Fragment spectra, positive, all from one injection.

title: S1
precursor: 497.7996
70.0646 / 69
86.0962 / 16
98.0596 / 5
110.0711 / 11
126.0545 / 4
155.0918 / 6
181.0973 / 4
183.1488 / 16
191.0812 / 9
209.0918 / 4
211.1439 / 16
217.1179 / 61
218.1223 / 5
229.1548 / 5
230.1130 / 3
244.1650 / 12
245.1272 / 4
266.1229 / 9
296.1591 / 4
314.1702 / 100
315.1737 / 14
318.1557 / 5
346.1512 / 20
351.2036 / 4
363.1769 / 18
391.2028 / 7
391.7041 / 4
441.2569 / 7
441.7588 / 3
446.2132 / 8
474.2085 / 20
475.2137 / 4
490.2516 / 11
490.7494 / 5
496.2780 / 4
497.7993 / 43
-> Small ions: 155.0918 C6H11N4O+, 110.0711 C5H8N3+, 86.0962 C5H12N+, 70.0646 C4H8N+. Elutes at 246 s.

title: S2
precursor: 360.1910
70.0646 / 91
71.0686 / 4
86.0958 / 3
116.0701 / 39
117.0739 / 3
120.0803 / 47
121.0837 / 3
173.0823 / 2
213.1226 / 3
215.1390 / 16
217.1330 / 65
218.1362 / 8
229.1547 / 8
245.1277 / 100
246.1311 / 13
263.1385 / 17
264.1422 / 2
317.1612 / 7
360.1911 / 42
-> [M+H]+ of C19H25N3O4; probably Phe-Pro-Pro, NC(Cc1ccccc1)C(=O)N1CCCC1C(=O)N1CCCC1C(=O)O or a near isomer. Likely class: Polypeptides. (p = 0.74). Elutes at 247 s.
Ranked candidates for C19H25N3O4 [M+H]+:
- Phe-Pro-Pro, NC(Cc1ccccc1)C(=O)N1CCCC1C(=O)N1CCCC1C(=O)O, p=0.74
- something else, p=0.26
Peak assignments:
- 360.1911 = C19H26N3O4+ (precursor)
- 263.1385 = C14H19N2O3+ loss of C5H7NO
- 245.1277 = C14H17N2O2+ loss of C5H9NO2
- 217.1330 = C13H17N2O+ loss of C6H9NO3
- 215.1390 = C10H19N2O3+ loss of C9H7NO
- 120.0803 = C8H10N+
- 116.0701 = C5H10NO2+
- 70.0646 = C4H8N+

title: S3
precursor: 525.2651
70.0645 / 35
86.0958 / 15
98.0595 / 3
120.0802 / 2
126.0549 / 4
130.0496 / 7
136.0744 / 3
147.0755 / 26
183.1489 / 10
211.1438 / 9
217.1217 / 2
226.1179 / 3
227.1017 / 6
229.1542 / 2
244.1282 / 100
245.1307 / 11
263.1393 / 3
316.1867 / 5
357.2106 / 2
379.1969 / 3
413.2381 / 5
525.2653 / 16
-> Ion C23H37N6O8+, likely [M+H]+ of C23H36N6O8; structure open. Likely class: Polypeptides. (p = 0.90). Elutes at 235 s.
Ranked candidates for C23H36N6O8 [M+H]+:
- CC(C)CC(NC(=O)CNC(=O)C1CCC(=O)N1)C(=O)N1CCCC1C(=O)NC(CCC(N)=O)C(=O)O (in silico), p=0.09
- CCC(C)C(NC(=O)CNC(=O)C1CCC(=O)N1)C(=O)N1CCCC1C(=O)NC(CCC(N)=O)C(=O)O (in silico), p=0.04
- something else, p=0.87
Peak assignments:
- 413.2381 = C19H33N4O6+ loss of C4H4N2O2
- 244.1282 = C10H18N3O4+
- 227.1017 = C10H15N2O4+
- 211.1438 = C11H19N2O2+
- 183.1489 = C10H19N2O+
- 147.0755 = C5H11N2O3+
- 130.0496 = C5H8NO3+
- 126.0549 = C6H8NO2+
- 86.0958 = C5H12N+
- 70.0645 = C4H8N+

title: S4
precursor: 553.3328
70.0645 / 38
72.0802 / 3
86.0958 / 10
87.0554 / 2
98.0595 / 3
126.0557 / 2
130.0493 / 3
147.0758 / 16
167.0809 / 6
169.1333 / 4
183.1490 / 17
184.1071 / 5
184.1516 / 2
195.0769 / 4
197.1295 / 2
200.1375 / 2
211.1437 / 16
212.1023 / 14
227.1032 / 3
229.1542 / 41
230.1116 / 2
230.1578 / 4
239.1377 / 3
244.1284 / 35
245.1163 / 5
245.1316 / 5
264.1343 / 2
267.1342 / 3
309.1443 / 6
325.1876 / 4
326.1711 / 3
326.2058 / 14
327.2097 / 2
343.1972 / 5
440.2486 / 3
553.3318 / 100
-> Ion C26H45N6O7+, likely [M+H]+ of C26H44N6O7; structure open. (p = 0.80). Elutes at 232 s.
Ranked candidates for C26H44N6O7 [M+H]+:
- CC(C)CC(N)C(=O)N1CCCC1C(=O)NC(C(=O)N1CCCC1C(=O)NC(CCC(N)=O)C(=O)O)C(C)C, p=0.20
- something else, p=0.80
Peak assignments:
- 553.3318 = C26H45N6O7+ (precursor)
- 440.2486 = C20H34N5O6+ loss of C6H11NO
- 326.2058 = C16H28N3O4+
- 325.1876 = C17H27NO5+•
- 309.1443 = C15H21N2O5+
- 267.1342 = C14H15N6+
- 245.1163 = C15H17O3+
- 244.1284 = C10H18N3O4+
- 239.1377 = C12H19N2O3+
- 230.1116 = C9H16N3O4+
- 229.1542 = C11H21N2O3+
- 227.1032 = C11H11N6+
- 212.1023 = C9H14N3O3+
- 211.1437 = C11H19N2O2+
- 184.1071 = C8H14N3O2+
- 183.1490 = C10H19N2O+
- 169.1333 = C9H17N2O+
- 167.0809 = C8H11N2O2+
- 147.0758 = C5H11N2O3+
- 130.0493 = C5H8NO3+
- 98.0595 = C5H8NO+
- 87.0554 = C3H7N2O+
- 86.0958 = C5H12N+
- 72.0802 = C4H10N+
- 70.0645 = C4H8N+

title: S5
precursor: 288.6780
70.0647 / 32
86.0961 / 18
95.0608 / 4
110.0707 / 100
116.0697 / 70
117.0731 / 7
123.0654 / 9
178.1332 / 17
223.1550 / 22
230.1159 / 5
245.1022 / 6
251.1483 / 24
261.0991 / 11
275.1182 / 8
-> Small ions: 86.0961 C5H12N+, 70.0647 C4H8N+. Elutes at 237 s.

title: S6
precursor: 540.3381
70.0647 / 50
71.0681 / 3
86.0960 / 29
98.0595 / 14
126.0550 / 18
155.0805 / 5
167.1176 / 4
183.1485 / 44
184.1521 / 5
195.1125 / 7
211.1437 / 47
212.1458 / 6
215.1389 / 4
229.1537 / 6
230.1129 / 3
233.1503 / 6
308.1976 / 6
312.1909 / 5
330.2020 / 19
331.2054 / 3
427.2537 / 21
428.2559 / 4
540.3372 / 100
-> [M+H]+ of C26H45N5O7; a weak lead is CCC(C)C(N)C(=O)N1CCCC1C(=O)N1CCCC1C(=O)NC(CC(C)C)C(=O)NC(C(=O)O)C(C)O or something close to it. Likely class: Polypeptides. (p = 0.52). Elutes at 243 s.
Ranked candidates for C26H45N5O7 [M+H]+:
- CCC(C)C(N)C(=O)N1CCCC1C(=O)N1CCCC1C(=O)NC(CC(C)C)C(=O)NC(C(=O)O)C(C)O, p=0.28
- CCC(C)C(N)C(=O)N1CCCC1C(=O)N1CCCC1C(=O)NC(C(=O)NC(C(=O)O)C(C)O)C(C)CC (in silico), p=0.03
- CC(C)CC(N)C(=O)N1CCCC1C(=O)N1CCCC1C(=O)NC(CC(C)C)C(=O)NC(C(=O)O)C(C)O (in silico), p=0.03
- something else, p=0.66
Peak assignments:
- 540.3372 = C26H46N5O7+ (precursor)
- 427.2537 = C20H35N4O6+ loss of C6H11NO
- 312.1909 = C15H26N3O4+
- 308.1976 = C18H28O4+•
- 233.1503 = C13H19N3O+•
- 230.1129 = C9H16N3O4+
- 229.1537 = C11H21N2O3+
- 215.1389 = C10H19N2O3+
- 211.1437 = C11H19N2O2+
- 195.1125 = C10H15N2O2+
- 183.1485 = C10H19N2O+
- 167.1176 = C9H15N2O+
- 155.0805 = C7H11N2O2+
- 126.0550 = C6H8NO2+
- 98.0595 = C5H8NO+
- 86.0960 = C5H12N+
- 70.0647 = C4H8N+

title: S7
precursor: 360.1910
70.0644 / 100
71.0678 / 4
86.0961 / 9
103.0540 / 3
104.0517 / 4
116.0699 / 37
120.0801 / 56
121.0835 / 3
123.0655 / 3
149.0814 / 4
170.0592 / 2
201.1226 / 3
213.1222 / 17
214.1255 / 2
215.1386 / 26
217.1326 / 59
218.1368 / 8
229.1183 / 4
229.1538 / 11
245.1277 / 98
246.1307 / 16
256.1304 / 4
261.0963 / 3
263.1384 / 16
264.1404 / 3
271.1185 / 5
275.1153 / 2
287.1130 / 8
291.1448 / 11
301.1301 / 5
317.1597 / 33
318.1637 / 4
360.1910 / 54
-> [M+H]+ of C19H25N3O4; probably Phe-Pro-Pro, NC(Cc1ccccc1)C(=O)N1CCCC1C(=O)N1CCCC1C(=O)O or a near isomer. Likely class: Polypeptides. (p = 0.73). Elutes at 240 s.
Ranked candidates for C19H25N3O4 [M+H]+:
- Phe-Pro-Pro, NC(Cc1ccccc1)C(=O)N1CCCC1C(=O)N1CCCC1C(=O)O, p=0.73
- something else, p=0.27
Peak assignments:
- 360.1910 = C19H26N3O4+ (precursor)
- 317.1597 = C18H23NO4+•
- 291.1448 = C16H21NO4+•
- 263.1384 = C14H19N2O3+ loss of C5H7NO
- 245.1277 = C14H17N2O2+ loss of C5H9NO2
- 229.1538 = C11H21N2O3+ loss of C8H5NO
- 229.1183 = C10H17N2O4+ loss of C9H9N
- 217.1326 = C13H17N2O+ loss of C6H9NO3
- 215.1386 = C10H19N2O3+ loss of C9H7NO
- 213.1222 = C10H17N2O3+ loss of C9H9NO
- 120.0801 = C8H10N+
- 116.0699 = C5H10NO2+
- 86.0961 = C5H12N+
- 70.0644 = C4H8N+

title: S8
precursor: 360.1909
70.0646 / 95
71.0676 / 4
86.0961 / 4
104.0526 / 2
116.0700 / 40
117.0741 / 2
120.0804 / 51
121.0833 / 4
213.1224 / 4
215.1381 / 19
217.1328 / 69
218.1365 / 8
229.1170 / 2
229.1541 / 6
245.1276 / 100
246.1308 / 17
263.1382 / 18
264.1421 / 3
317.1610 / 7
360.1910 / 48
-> [M+H]+ of C19H25N3O4; probably Phe-Pro-Pro, NC(Cc1ccccc1)C(=O)N1CCCC1C(=O)N1CCCC1C(=O)O or a near isomer. Likely class: Polypeptides. (p = 0.74). Elutes at 245 s.
Ranked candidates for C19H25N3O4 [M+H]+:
- Phe-Pro-Pro, NC(Cc1ccccc1)C(=O)N1CCCC1C(=O)N1CCCC1C(=O)O, p=0.74
- something else, p=0.26
Peak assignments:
- 360.1910 = C19H26N3O4+ (precursor)
- 263.1382 = C14H19N2O3+ loss of C5H7NO
- 245.1276 = C14H17N2O2+ loss of C5H9NO2
- 229.1541 = C11H21N2O3+ loss of C8H5NO
- 217.1328 = C13H17N2O+ loss of C6H9NO3
- 215.1381 = C10H19N2O3+ loss of C9H7NO
- 213.1224 = C10H17N2O3+ loss of C9H9NO
- 120.0804 = C8H10N+
- 116.0700 = C5H10NO2+
- 70.0646 = C4H8N+

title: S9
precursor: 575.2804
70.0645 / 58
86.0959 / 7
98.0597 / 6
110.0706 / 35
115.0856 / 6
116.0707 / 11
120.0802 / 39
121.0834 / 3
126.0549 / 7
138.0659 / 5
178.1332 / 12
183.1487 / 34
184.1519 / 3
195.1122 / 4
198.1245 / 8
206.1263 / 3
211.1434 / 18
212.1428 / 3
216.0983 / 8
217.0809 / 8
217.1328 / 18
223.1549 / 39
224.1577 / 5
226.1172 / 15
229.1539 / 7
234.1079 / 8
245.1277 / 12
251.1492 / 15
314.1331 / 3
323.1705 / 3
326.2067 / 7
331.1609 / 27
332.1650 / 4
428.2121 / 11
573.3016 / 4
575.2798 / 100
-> [M+H]+ of C27H38N6O8; probably NC(=O)CCC(NC(=O)C1CCCN1C(=O)C1CCCN1C(=O)C(N)Cc1ccccc1)C(=O)NC(CO)C(=O)O or a near isomer. Likely class: Polypeptides. (p = 0.75). Elutes at 232 s.
Ranked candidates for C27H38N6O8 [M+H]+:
- NC(=O)CCC(NC(=O)C1CCCN1C(=O)C1CCCN1C(=O)C(N)Cc1ccccc1)C(=O)NC(CO)C(=O)O, p=0.75
- something else, p=0.25
Peak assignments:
- 575.2798 = C27H39N6O8+ (precursor)
- 428.2121 = C18H30N5O7+ loss of C9H9NO
- 326.2067 = C16H28N3O4+
- 323.1705 = C15H23N4O4+
- 314.1331 = C13H20N3O6+
- 251.1492 = C12H19N4O2+
- 245.1277 = C14H17N2O2+
- 234.1079 = C8H16N3O5+
- 229.1539 = C11H21N2O3+
- 226.1172 = C10H16N3O3+
- 223.1549 = C11H19N4O+
- 217.1328 = C13H17N2O+
- 217.0809 = C8H13N2O5+
- 212.1428 = C15H18N+
- 211.1434 = C11H19N2O2+
- 195.1122 = C10H15N2O2+
- 183.1487 = C10H19N2O+
- 178.1332 = C10H16N3+
- 138.0659 = C6H8N3O+
- 126.0549 = C6H8NO2+
- 120.0802 = C8H10N+
- 116.0707 = C5H10NO2+
- 115.0856 = C5H11N2O+
- 110.0706 = C5H8N3+
- 98.0597 = C5H8NO+
- 86.0959 = C5H12N+
- 70.0645 = C4H8N+

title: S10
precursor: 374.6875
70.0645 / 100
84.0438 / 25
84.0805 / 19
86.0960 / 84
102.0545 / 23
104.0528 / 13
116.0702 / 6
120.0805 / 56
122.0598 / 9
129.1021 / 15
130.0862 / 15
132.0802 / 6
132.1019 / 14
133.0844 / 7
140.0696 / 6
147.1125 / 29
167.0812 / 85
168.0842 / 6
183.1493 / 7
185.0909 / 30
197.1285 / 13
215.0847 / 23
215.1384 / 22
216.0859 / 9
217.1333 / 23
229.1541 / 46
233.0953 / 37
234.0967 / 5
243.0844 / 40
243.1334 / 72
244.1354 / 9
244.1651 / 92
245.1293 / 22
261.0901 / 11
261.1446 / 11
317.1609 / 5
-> Small ions: 167.0812 C8H11N2O2+, 147.1125 C6H15N2O2+, 132.1019 C6H14NO2+, 132.0802 C9H10N+, 130.0862 C6H12NO2+, 129.1021 C6H13N2O+, 122.0598 C7H8NO+, 120.0805 C8H10N+, 116.0702 C5H10NO2+, 102.0545 C4H8NO2+, 86.0960 C5H12N+, 84.0805 C5H10N+, 84.0438 C4H6NO+, 70.0645 C4H8N+. Elutes at 244 s.

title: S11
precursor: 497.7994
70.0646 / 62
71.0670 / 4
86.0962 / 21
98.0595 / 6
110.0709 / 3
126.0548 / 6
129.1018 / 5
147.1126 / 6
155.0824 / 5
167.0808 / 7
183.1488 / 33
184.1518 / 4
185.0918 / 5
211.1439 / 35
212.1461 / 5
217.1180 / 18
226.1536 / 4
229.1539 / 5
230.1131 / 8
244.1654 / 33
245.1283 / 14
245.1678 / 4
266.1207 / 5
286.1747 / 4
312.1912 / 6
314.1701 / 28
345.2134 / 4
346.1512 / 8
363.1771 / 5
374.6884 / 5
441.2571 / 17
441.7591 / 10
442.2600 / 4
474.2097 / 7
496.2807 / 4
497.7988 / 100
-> Small ions: 167.0808 C8H11N2O2+, 147.1126 C6H15N2O2+, 129.1018 C6H13N2O+, 126.0548 C6H8NO2+, 110.0709 C5H8N3+, 98.0595 C5H8NO+, 86.0962 C5H12N+, 70.0646 C4H8N+. Elutes at 243 s.

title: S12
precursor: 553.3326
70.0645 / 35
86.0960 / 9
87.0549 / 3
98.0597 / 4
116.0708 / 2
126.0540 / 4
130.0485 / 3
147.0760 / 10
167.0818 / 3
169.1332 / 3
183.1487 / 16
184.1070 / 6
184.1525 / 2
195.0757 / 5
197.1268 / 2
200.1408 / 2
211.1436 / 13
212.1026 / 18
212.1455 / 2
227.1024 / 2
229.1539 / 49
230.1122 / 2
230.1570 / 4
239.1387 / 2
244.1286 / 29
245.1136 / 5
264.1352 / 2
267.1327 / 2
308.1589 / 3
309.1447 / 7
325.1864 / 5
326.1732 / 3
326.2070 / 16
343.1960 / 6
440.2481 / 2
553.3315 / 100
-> Ion C26H45N6O7+, likely [M+H]+ of C26H44N6O7; structure open. (p = 0.80). Elutes at 233 s.
Ranked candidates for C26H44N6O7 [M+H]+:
- CC(C)CC(N)C(=O)N1CCCC1C(=O)NC(C(=O)N1CCCC1C(=O)NC(CCC(N)=O)C(=O)O)C(C)C, p=0.20
- something else, p=0.80
Peak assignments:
- 553.3315 = C26H45N6O7+ (precursor)
- 440.2481 = C20H34N5O6+ loss of C6H11NO
- 343.1960 = C15H27N4O5+
- 326.2070 = C16H28N3O4+
- 325.1864 = C15H25N4O4+
- 308.1589 = C15H22N3O4+
- 267.1327 = C13H19N2O4+
- 245.1136 = C11H13N6O+
- 244.1286 = C10H18N3O4+
- 239.1387 = C12H19N2O3+
- 230.1122 = C9H16N3O4+
- 229.1539 = C11H21N2O3+
- 212.1026 = C9H14N3O3+
- 211.1436 = C11H19N2O2+
- 195.0757 = C9H11N2O3+
- 184.1070 = C8H14N3O2+
- 183.1487 = C10H19N2O+
- 169.1332 = C9H17N2O+
- 147.0760 = C5H11N2O3+
- 130.0485 = C5H8NO3+
- 126.0540 = C6H8NO2+
- 98.0597 = C5H8NO+
- 87.0549 = C3H7N2O+
- 86.0960 = C5H12N+
- 70.0645 = C4H8N+

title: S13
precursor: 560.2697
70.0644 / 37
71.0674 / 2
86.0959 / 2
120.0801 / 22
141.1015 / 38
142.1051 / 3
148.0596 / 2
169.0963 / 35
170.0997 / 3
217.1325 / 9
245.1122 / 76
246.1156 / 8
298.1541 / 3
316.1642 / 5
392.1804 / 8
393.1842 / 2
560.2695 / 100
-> [M+H]+ of C27H37N5O8; probably CC(N)C(=O)N1CCCC1C(=O)NC(Cc1ccccc1)C(=O)N1CCCC1C(=O)NC(CCC(=O)O)C(=O)O or a near isomer. Likely class: Polypeptides. (p = 0.77). Elutes at 235 s.
Ranked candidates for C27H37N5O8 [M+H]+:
- CC(N)C(=O)N1CCCC1C(=O)NC(Cc1ccccc1)C(=O)N1CCCC1C(=O)NC(CCC(=O)O)C(=O)O, p=0.77
- something else, p=0.23
Peak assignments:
- 560.2695 = C27H38N5O8+ (precursor)
- 392.1804 = C19H26N3O6+ loss of C8H12N2O2
- 316.1642 = C17H22N3O3+
- 245.1122 = C10H17N2O5+
- 217.1325 = C13H17N2O+
- 169.0963 = C8H13N2O2+
- 141.1015 = C7H13N2O+
- 120.0801 = C8H10N+
- 70.0644 = C4H8N+

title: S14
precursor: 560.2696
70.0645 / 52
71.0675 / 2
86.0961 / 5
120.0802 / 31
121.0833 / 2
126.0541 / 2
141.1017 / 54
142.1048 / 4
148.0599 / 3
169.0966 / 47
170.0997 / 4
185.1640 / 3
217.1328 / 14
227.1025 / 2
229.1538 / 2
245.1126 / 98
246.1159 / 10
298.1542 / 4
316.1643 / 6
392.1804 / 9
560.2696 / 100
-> [M+H]+ of C27H37N5O8; probably CC(N)C(=O)N1CCCC1C(=O)NC(Cc1ccccc1)C(=O)N1CCCC1C(=O)NC(CCC(=O)O)C(=O)O or a near isomer. Likely class: Polypeptides. (p = 0.76). Elutes at 237 s.
Ranked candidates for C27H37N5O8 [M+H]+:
- CC(N)C(=O)N1CCCC1C(=O)NC(Cc1ccccc1)C(=O)N1CCCC1C(=O)NC(CCC(=O)O)C(=O)O, p=0.76
- something else, p=0.24
Peak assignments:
- 560.2696 = C27H38N5O8+ (precursor)
- 392.1804 = C19H26N3O6+ loss of C8H12N2O2
- 316.1643 = C17H22N3O3+
- 298.1542 = C17H20N3O2+
- 245.1126 = C10H17N2O5+
- 217.1328 = C13H17N2O+
- 169.0966 = C8H13N2O2+
- 141.1017 = C7H13N2O+
- 120.0802 = C8H10N+
- 86.0961 = C5H12N+
- 70.0645 = C4H8N+

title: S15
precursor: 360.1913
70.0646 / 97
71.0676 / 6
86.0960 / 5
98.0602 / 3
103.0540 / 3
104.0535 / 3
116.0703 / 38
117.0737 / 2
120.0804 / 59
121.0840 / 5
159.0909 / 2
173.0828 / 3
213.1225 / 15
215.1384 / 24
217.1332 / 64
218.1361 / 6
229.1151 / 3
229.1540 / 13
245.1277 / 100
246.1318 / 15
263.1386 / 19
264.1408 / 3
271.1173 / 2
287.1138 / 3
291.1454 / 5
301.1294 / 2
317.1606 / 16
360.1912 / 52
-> [M+H]+ of C19H25N3O4; probably Phe-Pro-Pro, NC(Cc1ccccc1)C(=O)N1CCCC1C(=O)N1CCCC1C(=O)O or a near isomer. Likely class: Polypeptides. (p = 0.73). Elutes at 241 s.
Ranked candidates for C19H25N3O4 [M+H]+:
- Phe-Pro-Pro, NC(Cc1ccccc1)C(=O)N1CCCC1C(=O)N1CCCC1C(=O)O, p=0.73
- something else, p=0.27
Peak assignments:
- 360.1912 = C19H26N3O4+ (precursor)
- 317.1606 = C18H23NO4+•
- 263.1386 = C14H19N2O3+ loss of C5H7NO
- 245.1277 = C14H17N2O2+ loss of C5H9NO2
- 229.1540 = C11H21N2O3+ loss of C8H5NO
- 217.1332 = C13H17N2O+ loss of C6H9NO3
- 215.1384 = C10H19N2O3+ loss of C9H7NO
- 213.1225 = C10H17N2O3+ loss of C9H9NO
- 120.0804 = C8H10N+
- 116.0703 = C5H10NO2+
- 86.0960 = C5H12N+
- 70.0646 = C4H8N+

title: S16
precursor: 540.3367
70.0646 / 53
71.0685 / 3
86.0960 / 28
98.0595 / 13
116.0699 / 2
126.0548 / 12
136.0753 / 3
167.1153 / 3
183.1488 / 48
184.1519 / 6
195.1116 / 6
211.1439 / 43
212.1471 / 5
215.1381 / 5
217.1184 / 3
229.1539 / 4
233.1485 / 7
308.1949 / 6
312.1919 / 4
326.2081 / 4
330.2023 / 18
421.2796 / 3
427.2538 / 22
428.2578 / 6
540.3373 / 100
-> [M+H]+ of C26H45N5O7; a weak lead is CCC(C)C(N)C(=O)N1CCCC1C(=O)N1CCCC1C(=O)NC(CC(C)C)C(=O)NC(C(=O)O)C(C)O or something close to it. Likely class: Polypeptides. (p = 0.52). Elutes at 246 s.
Ranked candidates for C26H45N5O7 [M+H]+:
- CCC(C)C(N)C(=O)N1CCCC1C(=O)N1CCCC1C(=O)NC(CC(C)C)C(=O)NC(C(=O)O)C(C)O, p=0.28
- CCC(C)C(N)C(=O)N1CCCC1C(=O)N1CCCC1C(=O)NC(C(=O)NC(C(=O)O)C(C)O)C(C)CC (in silico), p=0.03
- CC(C)CC(N)C(=O)N1CCCC1C(=O)N1CCCC1C(=O)NC(CC(C)C)C(=O)NC(C(=O)O)C(C)O (in silico), p=0.03
- something else, p=0.66
Peak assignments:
- 540.3373 = C26H46N5O7+ (precursor)
- 427.2538 = C20H35N4O6+ loss of C6H11NO
- 421.2796 = C22H37N4O4+ loss of C4H9NO3
- 308.1949 = C16H26N3O3+
- 233.1485 = C10H21N2O4+
- 229.1539 = C11H21N2O3+
- 215.1381 = C10H19N2O3+
- 211.1439 = C11H19N2O2+
- 195.1116 = C10H15N2O2+
- 183.1488 = C10H19N2O+
- 136.0753 = C8H10NO+
- 126.0548 = C6H8NO2+
- 116.0699 = C5H10NO2+
- 98.0595 = C5H8NO+
- 86.0960 = C5H12N+
- 70.0646 = C4H8N+

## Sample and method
Organism or sample type: Burkholderia thailandensis
MS platform: impact II
Material: bacterial culture extract
MassIVE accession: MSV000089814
